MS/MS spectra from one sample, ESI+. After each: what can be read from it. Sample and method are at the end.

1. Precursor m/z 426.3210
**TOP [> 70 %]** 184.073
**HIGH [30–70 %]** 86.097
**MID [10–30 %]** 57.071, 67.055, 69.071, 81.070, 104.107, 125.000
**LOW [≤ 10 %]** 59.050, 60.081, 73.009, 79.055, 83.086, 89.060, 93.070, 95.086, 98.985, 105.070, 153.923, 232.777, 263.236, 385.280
Fragments with one fitting formula: 104.107 C5H14NO+, 95.086 C7H11+, 93.070 C7H9+, 89.060 C4H9O2+, 86.097 C5H12N+, 83.086 C6H11+, 81.070 C6H9+, 79.055 C6H7+, 69.071 C5H9+, 67.055 C5H7+, 60.081 C3H10N+, 59.050 C3H7O+, 57.071 C4H9+. Formula: undetermined. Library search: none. Elutes at 6.3 min.

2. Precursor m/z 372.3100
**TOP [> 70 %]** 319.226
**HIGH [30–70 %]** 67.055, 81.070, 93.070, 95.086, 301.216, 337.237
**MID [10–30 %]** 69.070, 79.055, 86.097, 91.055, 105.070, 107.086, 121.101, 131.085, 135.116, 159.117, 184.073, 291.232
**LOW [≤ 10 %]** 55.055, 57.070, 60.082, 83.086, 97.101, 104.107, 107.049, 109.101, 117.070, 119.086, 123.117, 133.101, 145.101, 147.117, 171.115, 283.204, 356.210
Ion formula probably C21H42NO4+. This scan alone may not settle the call. (p = 0.85). Elutes at 6.3 min.
Peak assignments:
- m/z 291.232 C19H31O2+ loss of C2H11NO2
- m/z 159.117 C12H15+
- m/z 145.101 C11H13+
- m/z 135.116 C10H15+
- m/z 133.101 C10H13+
- m/z 131.085 C10H11+
- m/z 123.117 C9H15+
- m/z 121.101 C9H13+
- m/z 119.086 C9H11+
- m/z 117.070 C9H9+
- m/z 109.101 C8H13+
- m/z 107.086 C8H11+
- m/z 105.070 C8H9+
- m/z 95.086 C7H11+
- m/z 93.070 C7H9+
- m/z 91.055 C7H7+
- m/z 86.097 C5H12N+
- m/z 83.086 C6H11+
- m/z 81.070 C6H9+
- m/z 79.055 C6H7+
- m/z 69.070 C5H9+
- m/z 67.055 C5H7+
- m/z 60.082 C3H10N+
- m/z 57.070 C4H9+
- m/z 55.055 C4H7+

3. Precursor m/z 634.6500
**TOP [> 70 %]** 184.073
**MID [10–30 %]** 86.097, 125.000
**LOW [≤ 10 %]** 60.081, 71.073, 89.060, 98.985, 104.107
Fragments with one fitting formula: 104.107 C5H14NO+, 86.097 C5H12N+, 60.081 C3H10N+. Formula: undetermined. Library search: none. Elutes at 6.3 min.

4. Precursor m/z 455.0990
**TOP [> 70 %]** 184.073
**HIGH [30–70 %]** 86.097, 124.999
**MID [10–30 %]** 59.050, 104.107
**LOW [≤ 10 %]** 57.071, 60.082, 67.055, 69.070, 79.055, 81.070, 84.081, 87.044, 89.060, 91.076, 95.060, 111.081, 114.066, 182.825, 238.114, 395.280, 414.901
Fragments with one fitting formula: 104.107 C5H14NO+, 95.060 C5H7N2+, 89.060 C4H9O2+, 87.044 C4H7O2+, 86.097 C5H12N+, 84.081 C5H10N+, 81.070 C6H9+, 79.055 C6H7+, 60.082 C3H10N+, 59.050 C3H7O+, 57.071 C4H9+. Formula: undetermined. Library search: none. Elutes at 6.3 min.

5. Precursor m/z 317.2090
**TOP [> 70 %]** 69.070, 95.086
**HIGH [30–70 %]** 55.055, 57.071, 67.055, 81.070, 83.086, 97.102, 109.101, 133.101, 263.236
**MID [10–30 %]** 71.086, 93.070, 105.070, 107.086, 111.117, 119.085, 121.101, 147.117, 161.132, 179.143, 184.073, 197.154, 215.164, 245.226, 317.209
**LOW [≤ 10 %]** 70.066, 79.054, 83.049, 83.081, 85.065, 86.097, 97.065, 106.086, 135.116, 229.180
Ion formula probably C20H29O3+. (p = 0.56). Elutes at 6.3 min.
Peak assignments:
- m/z 317.209 C20H29O3+ precursor
- m/z 245.226 C18H29+ loss of C2O3
- m/z 229.180 C13H25O3+ loss of C7H4
- m/z 215.164 C12H23O3+
- m/z 197.154 C12H21O2+
- m/z 179.143 C12H19O+
- m/z 161.132 C12H17+
- m/z 147.117 C11H15+
- m/z 135.116 C10H15+
- m/z 133.101 C10H13+
- m/z 121.101 C9H13+
- m/z 119.085 C9H11+
- m/z 111.117 C8H15+
- m/z 109.101 C8H13+
- m/z 107.086 C8H11+
- m/z 105.070 C8H9+
- m/z 97.102 C7H13+
- m/z 97.065 C6H9O+
- m/z 95.086 C7H11+
- m/z 93.070 C7H9+
- m/z 85.065 C5H9O+
- m/z 83.086 C6H11+
- m/z 83.049 C5H7O+
- m/z 81.070 C6H9+
- m/z 79.054 C6H7+
- m/z 71.086 C5H11+
- m/z 69.070 C5H9+
- m/z 67.055 C5H7+
- m/z 57.071 C4H9+
- m/z 55.055 C4H7+

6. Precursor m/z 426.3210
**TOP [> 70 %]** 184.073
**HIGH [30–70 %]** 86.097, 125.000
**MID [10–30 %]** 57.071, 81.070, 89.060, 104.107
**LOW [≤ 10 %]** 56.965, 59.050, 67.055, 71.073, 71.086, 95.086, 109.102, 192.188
Fragments with one fitting formula: 109.102 C8H13+, 104.107 C5H14NO+, 95.086 C7H11+, 89.060 C4H9O2+, 86.097 C5H12N+, 81.070 C6H9+, 71.086 C5H11+, 67.055 C5H7+, 59.050 C3H7O+, 57.071 C4H9+. Formula: undetermined. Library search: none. Elutes at 6.3 min.

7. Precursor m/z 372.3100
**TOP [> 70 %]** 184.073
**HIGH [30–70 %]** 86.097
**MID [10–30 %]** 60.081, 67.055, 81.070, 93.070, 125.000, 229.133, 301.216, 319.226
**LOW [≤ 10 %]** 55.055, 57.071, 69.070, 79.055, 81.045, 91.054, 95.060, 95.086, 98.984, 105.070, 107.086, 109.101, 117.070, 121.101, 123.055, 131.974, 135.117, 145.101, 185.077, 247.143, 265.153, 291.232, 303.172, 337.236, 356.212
Fragments with one fitting formula: 135.117 C10H15+, 95.086 C7H11+, 93.070 C7H9+, 86.097 C5H12N+, 81.070 C6H9+, 79.055 C6H7+, 69.070 C5H9+, 67.055 C5H7+, 60.081 C3H10N+. Formula: undetermined. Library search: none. Elutes at 6.3 min.

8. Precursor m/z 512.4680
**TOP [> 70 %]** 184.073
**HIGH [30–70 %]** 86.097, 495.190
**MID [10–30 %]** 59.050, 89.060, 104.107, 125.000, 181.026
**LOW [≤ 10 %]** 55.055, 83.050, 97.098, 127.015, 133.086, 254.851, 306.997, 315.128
Fragments with one fitting formula: 104.107 C5H14NO+, 89.060 C4H9O2+, 86.097 C5H12N+, 59.050 C3H7O+. Formula: undetermined. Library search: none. Elutes at 6.3 min.

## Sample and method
Source: Papio
MS platform: Q Exactive
Preparation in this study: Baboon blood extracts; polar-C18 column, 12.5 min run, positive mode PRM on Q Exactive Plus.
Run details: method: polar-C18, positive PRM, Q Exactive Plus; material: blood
Title: Massive UTEP BB Pos PRM 04192019
Accession: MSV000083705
